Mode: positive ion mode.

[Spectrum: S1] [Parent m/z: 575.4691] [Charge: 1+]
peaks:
Mz 67.055 rel 671 label C5H7+
Mz 69.070 rel 524 label C5H9+
Mz 81.070 rel 889 label C6H9+
Mz 93.070 rel 419 label C7H9+
Mz 95.086 rel 999 label C7H11+
Mz 107.086 rel 477 label C8H11+
Mz 109.101 rel 678 label C8H13+
Mz 119.086 rel 455 label C9H11+
Mz 121.101 rel 419
Mz 557.457 rel 519 label C36H61O4+ loss of H2O
//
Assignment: Ion formula probably C36H63O5+. RT 6.2 min.

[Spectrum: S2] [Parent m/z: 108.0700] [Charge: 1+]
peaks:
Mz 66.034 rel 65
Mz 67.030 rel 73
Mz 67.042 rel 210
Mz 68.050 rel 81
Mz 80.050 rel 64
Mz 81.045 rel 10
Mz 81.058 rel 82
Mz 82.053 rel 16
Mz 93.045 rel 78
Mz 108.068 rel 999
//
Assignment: Low-mass fragments fit 93.045 C5H5N2+, 80.050 C5H6N+, 68.050 C4H6N+, 67.030 C3H3N2+, 66.034 C4H4N+. RT 6.3 min.

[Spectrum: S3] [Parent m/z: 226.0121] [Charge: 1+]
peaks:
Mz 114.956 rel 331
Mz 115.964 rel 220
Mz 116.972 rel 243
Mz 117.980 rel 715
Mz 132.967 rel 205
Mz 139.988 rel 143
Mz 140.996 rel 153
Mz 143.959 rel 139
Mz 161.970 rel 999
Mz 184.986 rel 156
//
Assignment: Reads as inorganic or metal-containing ion. Confidence 0.80. RT 6.3 min.

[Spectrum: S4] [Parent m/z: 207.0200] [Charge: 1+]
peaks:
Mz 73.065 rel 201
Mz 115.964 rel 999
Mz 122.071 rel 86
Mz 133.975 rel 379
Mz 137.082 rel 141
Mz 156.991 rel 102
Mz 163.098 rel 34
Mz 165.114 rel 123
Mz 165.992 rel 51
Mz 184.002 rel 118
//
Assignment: Not annotated. RT 6.3 min.

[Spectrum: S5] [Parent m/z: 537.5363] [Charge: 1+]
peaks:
Mz 81.070 rel 19
Mz 95.086 rel 30
Mz 109.101 rel 11
Mz 262.253 rel 11
Mz 281.295 rel 277 label C18H37N2+
Mz 281.326 rel 12
Mz 282.279 rel 999 label C18H36NO+
Mz 283.283 rel 44
Mz 299.305 rel 204 label C18H39N2O+
Mz 537.536 rel 51 label C34H69N2O2+ (precursor)
//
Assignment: Likely N-[2-(hexadecanoylamino)ethyl]hexadecanamide, CCCCCCCCCCCCCCCC(=O)NCCNC(=O)CCCCCCCCCCCCCCC or a close isomer (C34H68N2O2, [M+H]+). Class: Fatty Acyls. Confidence 0.72. RT 6.4 min.
Structure candidates for C34H68N2O2 [M+H]+, most likely first: N-[2-(hexadecanoylamino)ethyl]hexadecanamide, CCCCCCCCCCCCCCCC(=O)NCCNC(=O)CCCCCCCCCCCCCCC (72%); 2-hexyl-N-[2-(2-hexyldecanoylamino)ethyl]decanamide, CCCCCCCCC(CCCCCC)C(=O)NCCNC(=O)C(CCCCCC)CCCCCCCC (4%); something else (24%)

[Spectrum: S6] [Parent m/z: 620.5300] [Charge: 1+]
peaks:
Mz 59.050 rel 295 label C3H7O+
Mz 67.055 rel 553 label C5H7+
Mz 81.070 rel 999 label C6H9+
Mz 93.070 rel 296 label C7H9+
Mz 95.086 rel 912 label C7H11+
Mz 107.085 rel 364 label C8H11+
Mz 109.101 rel 529 label C8H13+
Mz 119.086 rel 377 label C9H11+
Mz 121.101 rel 394
Mz 123.117 rel 336 label C9H15+
//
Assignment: Ion formula probably C38H70NO5+. Confidence 0.53. RT 6.4 min.

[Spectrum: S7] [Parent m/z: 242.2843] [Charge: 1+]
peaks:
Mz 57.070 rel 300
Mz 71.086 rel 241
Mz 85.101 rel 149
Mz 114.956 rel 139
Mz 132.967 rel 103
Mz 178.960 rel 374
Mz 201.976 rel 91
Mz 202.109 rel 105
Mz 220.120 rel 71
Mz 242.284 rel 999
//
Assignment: The ion is C16H36N+. RT 6.4 min.

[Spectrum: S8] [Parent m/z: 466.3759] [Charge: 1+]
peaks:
Mz 57.070 rel 338 label C4H9+
Mz 71.086 rel 340 label C5H11+
Mz 73.029 rel 702 label C3H5O2+
Mz 85.101 rel 235 label C6H13+
Mz 89.060 rel 999
Mz 133.086 rel 725
Mz 155.010 rel 509
Mz 183.042 rel 512
Mz 239.149 rel 848 label C10H23O6+
Mz 421.353 rel 196 label C23H49O6+ loss of CH3NO
//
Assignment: Ion formula probably C24H52NO7+. A better scan would help confirm this. Confidence 0.66. RT 6.4 min.
Structure candidates for C24H48O7 [M+NH4]+, most likely first: CCCCCCCCCCCCCC(=O)OCCOCCOCCOCCOCCO (4%); CCCCCCCCCCCCCOCCOCCOCCOCCOCCOC=O (in silico) (4%); CCCCCCCCCCCCOCCOCCOCCOCCOCCOC(C)=O (3%); something else (89%)

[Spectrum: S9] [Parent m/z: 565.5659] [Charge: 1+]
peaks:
Mz 95.086 rel 53 label C7H11+
Mz 145.086 rel 95
Mz 281.295 rel 302 label C18H37N2+
Mz 282.278 rel 999 label C18H36NO+
Mz 299.305 rel 214 label C18H39N2O+
Mz 309.326 rel 319 label C20H41N2+
Mz 310.310 rel 919 label C20H40NO+
Mz 311.313 rel 70
Mz 327.337 rel 246 label C20H43N2O+
Mz 565.563 rel 103 label C36H73N2O2+ (precursor)
//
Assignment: Likely N-[2-(hexadecanoylamino)ethyl]octadecanamide, CCCCCCCCCCCCCCCCCC(=O)NCCNC(=O)CCCCCCCCCCCCCCC or a close isomer (C36H72N2O2, [M+H]+). Class: Fatty Acyls. Confidence 0.73. RT 6.4 min.
Structure candidates for C36H72N2O2 [M+H]+, most likely first: N-[2-(hexadecanoylamino)ethyl]octadecanamide, CCCCCCCCCCCCCCCCCC(=O)NCCNC(=O)CCCCCCCCCCCCCCC (73%); something else (27%)

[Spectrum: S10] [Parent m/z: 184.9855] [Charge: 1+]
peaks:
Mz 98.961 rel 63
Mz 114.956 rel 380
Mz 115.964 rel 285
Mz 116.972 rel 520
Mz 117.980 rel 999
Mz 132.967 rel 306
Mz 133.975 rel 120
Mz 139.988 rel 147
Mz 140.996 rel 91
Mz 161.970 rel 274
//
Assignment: Reads as inorganic or metal-containing ion. Confidence 0.80. RT 6.4 min.

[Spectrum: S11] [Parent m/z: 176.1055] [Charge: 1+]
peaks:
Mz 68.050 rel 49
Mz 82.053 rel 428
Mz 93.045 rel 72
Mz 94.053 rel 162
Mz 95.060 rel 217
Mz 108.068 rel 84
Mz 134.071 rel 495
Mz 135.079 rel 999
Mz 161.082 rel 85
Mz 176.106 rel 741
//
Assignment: Unknown. RT 6.4 min.

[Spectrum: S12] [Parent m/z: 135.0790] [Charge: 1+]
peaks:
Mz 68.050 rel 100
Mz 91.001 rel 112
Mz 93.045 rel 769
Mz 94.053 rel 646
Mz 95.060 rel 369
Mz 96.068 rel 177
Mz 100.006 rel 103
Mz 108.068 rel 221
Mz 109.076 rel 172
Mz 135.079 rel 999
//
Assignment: Losses from the precursor: HCN to 108.068. Low-mass fragments fit 95.060 C5H7N2+, 93.045 C5H5N2+, 68.050 C4H6N+. RT 6.5 min.

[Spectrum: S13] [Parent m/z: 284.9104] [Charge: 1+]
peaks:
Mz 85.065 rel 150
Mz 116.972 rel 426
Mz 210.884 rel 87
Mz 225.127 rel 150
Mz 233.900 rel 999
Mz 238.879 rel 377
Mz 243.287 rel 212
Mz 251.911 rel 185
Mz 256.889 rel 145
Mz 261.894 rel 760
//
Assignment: Reads as inorganic or metal-containing ion. Confidence 0.80. RT 6.5 min.

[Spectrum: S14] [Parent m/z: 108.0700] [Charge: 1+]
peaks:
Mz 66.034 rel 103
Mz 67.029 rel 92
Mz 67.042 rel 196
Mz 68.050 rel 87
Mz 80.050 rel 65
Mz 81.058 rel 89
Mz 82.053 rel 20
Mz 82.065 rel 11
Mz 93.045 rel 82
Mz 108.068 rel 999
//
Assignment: Low-mass fragments fit 93.045 C5H5N2+, 80.050 C5H6N+, 68.050 C4H6N+, 67.029 C3H3N2+, 66.034 C4H4N+. RT 6.5 min.

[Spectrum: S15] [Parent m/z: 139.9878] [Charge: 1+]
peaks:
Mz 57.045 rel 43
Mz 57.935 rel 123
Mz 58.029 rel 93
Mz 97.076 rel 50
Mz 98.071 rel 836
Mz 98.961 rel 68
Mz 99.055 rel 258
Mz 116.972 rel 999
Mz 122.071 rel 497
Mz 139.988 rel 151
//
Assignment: No confident match or formula. RT 6.5 min.

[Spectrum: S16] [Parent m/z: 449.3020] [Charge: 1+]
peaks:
Mz 81.070 rel 136 label C6H9+
Mz 83.086 rel 76 label C6H11+
Mz 95.086 rel 162 label C7H11+
Mz 97.101 rel 90 label C7H13+
Mz 98.984 rel 574 label H4O4P+
Mz 109.101 rel 113 label C8H13+
Mz 127.016 rel 266 label C2H8O4P+
Mz 155.010 rel 999 label C3H8O5P+
Mz 183.042 rel 878 label C5H12O5P+
Mz 201.053 rel 122 label C5H14O6P+
//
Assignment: Tentatively the lipid LPA O-20:2 (C23H45O6P, [M+H]+). Confidence 0.66. RT 6.5 min.

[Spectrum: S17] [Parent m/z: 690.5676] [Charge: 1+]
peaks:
Mz 81.070 rel 194 label C6H9+
Mz 83.086 rel 149 label C6H11+
Mz 95.086 rel 155 label C7H11+
Mz 109.101 rel 153 label C8H13+
Mz 141.127 rel 134 label C9H17O+
Mz 263.237 rel 133 label C18H31O+
Mz 299.258 rel 999 label C18H35O3+
Mz 339.269 rel 137 label C24H35O+
Mz 355.264 rel 286 label C24H35O2+
Mz 357.279 rel 756 label C24H37O2+
//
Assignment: Ion C42H76NO6+, likely [M+NH4]+ of C42H72O6; structure open. Confidence 0.75. RT 6.5 min.

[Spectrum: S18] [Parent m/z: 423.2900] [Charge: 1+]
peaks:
Mz 57.070 rel 202 label C4H9+
Mz 71.086 rel 227 label C5H11+
Mz 73.029 rel 205 label C3H5O2+
Mz 89.060 rel 257
Mz 97.101 rel 157 label C7H13+
Mz 98.984 rel 514 label H4O4P+
Mz 133.086 rel 154
Mz 155.010 rel 999 label C3H8O5P+
Mz 183.042 rel 784 label C5H12O5P+
Mz 195.122 rel 190
//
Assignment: Probably LPA O-18:1, C21H43O6P, as [M+H]+. Confidence 0.73. RT 6.6 min.

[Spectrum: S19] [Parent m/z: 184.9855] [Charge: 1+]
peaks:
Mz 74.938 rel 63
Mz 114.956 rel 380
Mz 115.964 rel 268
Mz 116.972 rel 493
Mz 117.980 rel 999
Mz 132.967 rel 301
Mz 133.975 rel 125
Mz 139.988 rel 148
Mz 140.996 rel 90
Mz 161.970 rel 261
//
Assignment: Reads as inorganic or metal-containing ion. Confidence 0.80. RT 6.6 min.

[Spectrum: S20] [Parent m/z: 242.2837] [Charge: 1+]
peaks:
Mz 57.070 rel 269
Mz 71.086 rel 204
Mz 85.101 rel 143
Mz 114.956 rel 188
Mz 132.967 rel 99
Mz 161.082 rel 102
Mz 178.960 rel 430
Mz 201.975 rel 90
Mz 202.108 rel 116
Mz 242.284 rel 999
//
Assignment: The ion is C16H36N+. May be an in-source fragment. RT 6.6 min.

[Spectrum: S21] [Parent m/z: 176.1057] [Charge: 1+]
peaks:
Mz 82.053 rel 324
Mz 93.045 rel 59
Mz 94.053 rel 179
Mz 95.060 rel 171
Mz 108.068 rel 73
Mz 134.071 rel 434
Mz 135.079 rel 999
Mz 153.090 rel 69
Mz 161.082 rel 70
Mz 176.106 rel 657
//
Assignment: Unassigned. RT 6.6 min.

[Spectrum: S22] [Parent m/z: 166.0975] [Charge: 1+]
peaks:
Mz 83.061 rel 213 label C4H7N2+ loss of C4H5NO
Mz 102.956 rel 44
Mz 107.060 rel 74 label C6H7N2+ loss of C2H5NO
Mz 122.071 rel 481 label C6H8N3+ loss of C2H4O
Mz 123.067 rel 40
Mz 124.087 rel 999 label C6H10N3+ loss of C2H2O
Mz 125.082 rel 654
Mz 125.972 rel 64
Mz 148.087 rel 78 label C8H10N3+ loss of H2O
Mz 166.098 rel 354 label C8H12N3O+ (precursor)
//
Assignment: Ion C8H12N3O+, likely [M+H]+ of C8H11N3O; structure open. Confidence 0.87. RT 6.6 min.
Structure candidates for C8H11N3O [M+H]+, most likely first: N-[(2-methylpyrimidin-4-yl)methyl]acetamide, CC(=O)NCc1ccnc(C)n1 (5%); CC(=O)Cc1cnc(C)nc1N (in silico) (5%); Cc1ncc(CCC=O)c(N)n1 (in silico) (3%); something else (87%)

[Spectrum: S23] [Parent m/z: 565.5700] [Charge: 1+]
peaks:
Mz 262.253 rel 75 label C18H32N+
Mz 281.295 rel 361 label C18H37N2+
Mz 282.278 rel 999 label C18H36NO+
Mz 283.282 rel 58
Mz 299.305 rel 186 label C18H39N2O+
Mz 309.326 rel 354 label C20H41N2+
Mz 310.310 rel 936 label C20H40NO+
Mz 311.313 rel 50
Mz 327.337 rel 219 label C20H43N2O+
Mz 565.569 rel 70 label C36H73N2O2+ (precursor)
//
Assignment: Likely N-[2-(hexadecanoylamino)ethyl]octadecanamide, CCCCCCCCCCCCCCCCCC(=O)NCCNC(=O)CCCCCCCCCCCCCCC or a close isomer (C36H72N2O2, [M+H]+). Class: Fatty Acyls. Confidence 0.73. RT 6.6 min.
Structure candidates for C36H72N2O2 [M+H]+, most likely first: N-[2-(hexadecanoylamino)ethyl]octadecanamide, CCCCCCCCCCCCCCCCCC(=O)NCCNC(=O)CCCCCCCCCCCCCCC (73%); something else (27%)

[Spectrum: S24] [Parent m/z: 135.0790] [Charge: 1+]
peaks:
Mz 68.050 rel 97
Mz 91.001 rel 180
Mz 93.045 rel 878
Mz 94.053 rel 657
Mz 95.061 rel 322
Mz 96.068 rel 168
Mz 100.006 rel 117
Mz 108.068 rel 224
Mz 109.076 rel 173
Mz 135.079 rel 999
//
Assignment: Losses from the precursor: HCN to 108.068. Low-mass fragments fit 95.061 C5H7N2+, 93.045 C5H5N2+, 68.050 C4H6N+. RT 6.6 min.

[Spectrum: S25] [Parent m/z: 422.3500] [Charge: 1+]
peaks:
Mz 57.070 rel 476 label C4H9+
Mz 71.086 rel 506 label C5H11+
Mz 73.029 rel 697 label C3H5O2+
Mz 85.101 rel 339 label C6H13+
Mz 89.060 rel 834
Mz 98.984 rel 380
Mz 133.086 rel 365
Mz 155.010 rel 994
Mz 183.042 rel 930
Mz 195.123 rel 999 label C8H19O5+
//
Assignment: Ion C22H48NO6+, likely [M+NH4]+ of C22H44O6; structure open. Class: Carboxylic acids and derivatives. Confidence 0.89. RT 6.6 min.
Structure candidates for C22H44O6 [M+NH4]+, most likely first: CCCCCCCCCCCCCOCCOCCOCCOCCOC=O (in silico) (20%); something else (80%)

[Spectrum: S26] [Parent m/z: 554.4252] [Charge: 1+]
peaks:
Mz 57.034 rel 283 label C3H5O+
Mz 57.070 rel 460 label C4H9+
Mz 59.050 rel 334 label C3H7O+
Mz 71.086 rel 392 label C5H11+
Mz 73.029 rel 999 label C3H5O2+
Mz 85.101 rel 292 label C6H13+
Mz 89.060 rel 994 label C4H9O2+
Mz 133.086 rel 830 label C6H13O3+
Mz 222.222 rel 441 label C15H28N+
Mz 327.202 rel 281 label C14H31O8+
//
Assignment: The ion is C28H60NO9+. A better scan would help confirm this. Confidence 0.94. RT 6.6 min.

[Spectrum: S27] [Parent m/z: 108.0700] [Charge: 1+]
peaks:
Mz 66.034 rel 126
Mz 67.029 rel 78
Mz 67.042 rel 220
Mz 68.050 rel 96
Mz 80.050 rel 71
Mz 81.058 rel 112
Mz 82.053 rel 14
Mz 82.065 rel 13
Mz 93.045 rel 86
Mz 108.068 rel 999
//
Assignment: Low-mass fragments fit 93.045 C5H5N2+, 80.050 C5H6N+, 68.050 C4H6N+, 67.029 C3H3N2+, 66.034 C4H4N+. RT 6.7 min.

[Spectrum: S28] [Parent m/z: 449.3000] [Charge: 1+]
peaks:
Mz 67.055 rel 82 label C5H7+
Mz 81.070 rel 141 label C6H9+
Mz 95.086 rel 178 label C7H11+
Mz 97.101 rel 86 label C7H13+
Mz 98.984 rel 520 label H4O4P+
Mz 109.101 rel 90 label C8H13+
Mz 127.016 rel 229 label C2H8O4P+
Mz 155.010 rel 999 label C3H8O5P+
Mz 183.042 rel 745 label C5H12O5P+
Mz 201.052 rel 112 label C5H14O6P+
//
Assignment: Tentatively the lipid LPA O-20:2 (C23H45O6P, [M+H]+). Confidence 0.66. RT 6.7 min.

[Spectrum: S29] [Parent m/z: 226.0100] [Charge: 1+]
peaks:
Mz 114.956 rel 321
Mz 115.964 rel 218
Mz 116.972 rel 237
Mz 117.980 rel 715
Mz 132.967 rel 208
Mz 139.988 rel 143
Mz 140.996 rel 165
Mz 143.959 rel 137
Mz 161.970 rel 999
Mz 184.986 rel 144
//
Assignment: Reads as inorganic or metal-containing ion. Confidence 0.80. RT 6.7 min.

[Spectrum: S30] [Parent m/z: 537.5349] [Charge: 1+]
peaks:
Mz 95.086 rel 11
Mz 109.102 rel 12
Mz 264.268 rel 14
Mz 281.295 rel 296 label C18H37N2+
Mz 282.278 rel 999 label C18H36NO+
Mz 283.282 rel 75
Mz 299.305 rel 244 label C18H39N2O+
Mz 310.308 rel 12
Mz 537.532 rel 62 label C34H69N2O2+ (precursor)
//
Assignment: [M+H]+ of C34H68N2O2; a weak lead is N-[2-(hexadecanoylamino)ethyl]hexadecanamide, CCCCCCCCCCCCCCCC(=O)NCCNC(=O)CCCCCCCCCCCCCCC or something close to it. Class: Fatty Acyls. Confidence 0.68. RT 6.7 min.
Structure candidates for C34H68N2O2 [M+H]+, most likely first: N-[2-(hexadecanoylamino)ethyl]hexadecanamide, CCCCCCCCCCCCCCCC(=O)NCCNC(=O)CCCCCCCCCCCCCCC (68%); something else (32%)

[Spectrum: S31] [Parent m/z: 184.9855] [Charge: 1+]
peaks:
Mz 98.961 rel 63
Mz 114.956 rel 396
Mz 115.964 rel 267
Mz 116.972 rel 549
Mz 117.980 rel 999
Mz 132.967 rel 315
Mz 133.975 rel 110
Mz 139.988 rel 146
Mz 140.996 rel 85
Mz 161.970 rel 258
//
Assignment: Reads as inorganic or metal-containing ion. Confidence 0.80. RT 6.8 min.

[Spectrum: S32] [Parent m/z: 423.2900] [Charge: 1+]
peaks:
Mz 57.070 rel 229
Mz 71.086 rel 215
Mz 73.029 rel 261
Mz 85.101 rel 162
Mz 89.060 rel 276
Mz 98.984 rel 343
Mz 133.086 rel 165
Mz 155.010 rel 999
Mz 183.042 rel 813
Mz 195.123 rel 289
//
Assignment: Low-mass fragments fit 89.060 C4H9O2+, 85.101 C6H13+, 73.029 C3H5O2+, 71.086 C5H11+, 57.070 C4H9+. Possible markers: 89.060 (polyethylene glycol unit). RT 6.8 min.

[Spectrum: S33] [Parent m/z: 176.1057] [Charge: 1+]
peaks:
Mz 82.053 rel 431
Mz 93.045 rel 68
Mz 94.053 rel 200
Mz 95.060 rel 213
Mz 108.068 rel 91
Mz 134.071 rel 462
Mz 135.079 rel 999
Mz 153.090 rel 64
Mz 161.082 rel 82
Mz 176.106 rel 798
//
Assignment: Ion formula probably C11H14NO+. This spectrum alone may not be enough to confirm it. RT 6.8 min.

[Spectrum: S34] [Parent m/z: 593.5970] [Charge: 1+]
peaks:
Mz 95.085 rel 12
Mz 142.939 rel 559
Mz 282.278 rel 37
Mz 309.326 rel 339 label C20H41N2+
Mz 310.310 rel 999 label C20H40NO+
Mz 311.314 rel 64
Mz 327.336 rel 236 label C20H43N2O+
Mz 338.341 rel 16
Mz 511.284 rel 31
Mz 593.597 rel 45 label C38H77N2O2+ (precursor)
//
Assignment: Likely CCCCCCCCCCCCCCCCCC(=O)NCCNC(=O)CCCCCCCCCCCCCCCCC or a close isomer (C38H76N2O2, [M+H]+). Class: Fatty Acyls. Confidence 0.74. RT 6.8 min.
Structure candidates for C38H76N2O2 [M+H]+, most likely first: CCCCCCCCCCCCCCCCCC(=O)NCCNC(=O)CCCCCCCCCCCCCCCCC (74%); N-(2-aminoethyl)-N-octadecanoyloctadecanamide, CCCCCCCCCCCCCCCCCC(=O)N(CCN)C(=O)CCCCCCCCCCCCCCCCC (5%); something else (21%)

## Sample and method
Species: Homo sapiens
Mass spectrometer: Q Exactive
Material: feces
Method: C18 positive ESI, Q Exactive
Clinical group: healthy
Extract: ethanol-water (9:1)
Study: Amerindians UrbanizationGradient
